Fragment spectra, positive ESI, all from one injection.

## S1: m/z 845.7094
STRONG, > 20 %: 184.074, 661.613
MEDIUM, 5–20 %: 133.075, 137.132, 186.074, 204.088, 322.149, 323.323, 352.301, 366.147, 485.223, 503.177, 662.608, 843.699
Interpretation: Fragment formulas: 662.608 C42H80NO4+, 352.301 C25H38N+, 137.132 C10H17+. Likely the lipid PC O-40:2 (C48H94NO7P, [M+NH4]+). Observed at 7.4 min.

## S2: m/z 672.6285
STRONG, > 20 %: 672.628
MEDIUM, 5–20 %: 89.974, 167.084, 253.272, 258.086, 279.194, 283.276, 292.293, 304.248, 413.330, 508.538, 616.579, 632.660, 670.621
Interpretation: Ion formula probably C42H83NNaO3+. This ion alone may not settle the call. Observed at 12.7 min.

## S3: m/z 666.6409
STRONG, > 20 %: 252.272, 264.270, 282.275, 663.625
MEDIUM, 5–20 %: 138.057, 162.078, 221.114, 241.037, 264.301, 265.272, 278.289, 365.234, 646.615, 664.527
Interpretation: Ion formula probably C42H84NO4+. Some main peaks are unassigned, so the spectrum may be mixed. Observed at 8.2 min.

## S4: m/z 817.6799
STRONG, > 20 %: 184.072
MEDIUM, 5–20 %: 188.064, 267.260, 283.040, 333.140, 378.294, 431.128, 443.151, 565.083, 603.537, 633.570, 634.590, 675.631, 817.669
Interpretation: Ion formula probably C46H94N2O7P+. Observed at 6.3 min.

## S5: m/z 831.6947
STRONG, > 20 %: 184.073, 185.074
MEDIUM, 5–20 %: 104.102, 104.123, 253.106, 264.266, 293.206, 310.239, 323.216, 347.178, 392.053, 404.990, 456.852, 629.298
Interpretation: A weak lead: SM 42:1;O3, C47H95N2O7P, [M+H]+. Observed at 6.1 min.

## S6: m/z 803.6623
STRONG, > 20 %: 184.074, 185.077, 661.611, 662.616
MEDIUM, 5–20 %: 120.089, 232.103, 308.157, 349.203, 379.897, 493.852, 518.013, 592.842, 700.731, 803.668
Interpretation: Ion formula probably C45H92N2O7P+. A better scan would help confirm this. Observed at 6.5 min.

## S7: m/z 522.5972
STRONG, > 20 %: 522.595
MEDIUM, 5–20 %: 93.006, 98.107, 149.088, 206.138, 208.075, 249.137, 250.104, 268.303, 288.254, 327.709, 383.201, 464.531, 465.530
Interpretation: Ion formula probably C36H76N+. Observed at 8.5 min.

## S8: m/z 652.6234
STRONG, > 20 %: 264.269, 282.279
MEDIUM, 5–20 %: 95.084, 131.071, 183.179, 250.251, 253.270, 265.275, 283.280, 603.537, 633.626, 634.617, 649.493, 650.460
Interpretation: Likely formula C41H81NO4 ([M+H]+, ion C41H82NO4+). Class: Sphingolipids. Observed at 10.2 min.

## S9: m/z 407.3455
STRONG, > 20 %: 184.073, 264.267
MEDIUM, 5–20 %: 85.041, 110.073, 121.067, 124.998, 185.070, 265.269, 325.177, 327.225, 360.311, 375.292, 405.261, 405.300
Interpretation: No confident formula. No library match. Observed at 8.4 min.

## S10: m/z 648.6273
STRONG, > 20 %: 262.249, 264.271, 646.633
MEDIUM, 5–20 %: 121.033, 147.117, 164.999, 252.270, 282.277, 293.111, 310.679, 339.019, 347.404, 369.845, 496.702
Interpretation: Peaks explained: 252.270 C17H34N+, 147.117 C11H15+. Ion formula probably C42H82NO3+. Some main peaks are unassigned, so the spectrum may be mixed. Observed at 9.5 min.

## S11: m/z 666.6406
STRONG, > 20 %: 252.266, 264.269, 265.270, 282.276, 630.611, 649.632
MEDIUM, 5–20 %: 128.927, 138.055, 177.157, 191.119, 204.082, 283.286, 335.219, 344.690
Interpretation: Likely the lipid Cer 42:1;O3 (C42H83NO4, [M+H]+). Observed at 8.7 min.

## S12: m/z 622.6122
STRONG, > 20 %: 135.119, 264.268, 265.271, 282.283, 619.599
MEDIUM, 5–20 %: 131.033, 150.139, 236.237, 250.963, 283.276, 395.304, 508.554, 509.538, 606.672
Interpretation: A weak lead: Cer 40:1;O2, C40H79NO3, [M+H]+. Some main peaks are unassigned, so the spectrum may be mixed. Observed at 12.7 min.

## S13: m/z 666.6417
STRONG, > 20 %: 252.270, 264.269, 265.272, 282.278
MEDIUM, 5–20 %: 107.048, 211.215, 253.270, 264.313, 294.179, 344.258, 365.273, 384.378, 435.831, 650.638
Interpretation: Likely the lipid Cer 42:1;O3 (C42H83NO4, [M+H]+). Observed at 8.7 min.

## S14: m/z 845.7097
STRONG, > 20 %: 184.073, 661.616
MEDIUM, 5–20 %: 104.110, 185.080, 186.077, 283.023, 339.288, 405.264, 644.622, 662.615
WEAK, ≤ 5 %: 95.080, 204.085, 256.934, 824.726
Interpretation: Ion formula probably C48H98N2O7P+. Observed at 7.7 min.

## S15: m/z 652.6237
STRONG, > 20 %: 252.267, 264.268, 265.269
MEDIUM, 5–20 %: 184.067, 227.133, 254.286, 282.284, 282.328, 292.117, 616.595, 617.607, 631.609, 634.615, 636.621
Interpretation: Likely formula C41H81NO4 ([M+H]+, ion C41H82NO4+). Observed at 10.3 min.

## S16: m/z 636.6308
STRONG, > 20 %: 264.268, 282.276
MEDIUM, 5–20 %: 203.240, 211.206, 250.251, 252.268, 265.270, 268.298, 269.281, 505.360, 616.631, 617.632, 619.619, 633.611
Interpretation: Fragment formulas: 252.268 C17H34N+, 211.206 C14H27O+. Likely formula C41H81NO3 ([M+H]+, ion C41H82NO3+). Class: Sphingolipids. Observed at 11.6 min.

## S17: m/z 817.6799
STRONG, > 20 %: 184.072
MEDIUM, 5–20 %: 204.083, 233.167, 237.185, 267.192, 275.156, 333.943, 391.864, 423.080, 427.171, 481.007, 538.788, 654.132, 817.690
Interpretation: Ion formula probably C46H94N2O7P+. A better scan would help confirm this. Observed at 6.0 min.

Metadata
Organism or sample type: Homo sapiens sputum microbiota with fermented food microbes
MS platform: maXis
Treatment: co-culture with fermented food FF5
Material: cystic fibrosis sputum
Study: CF Sputum vs. Food
Keywords: sputum
MassIVE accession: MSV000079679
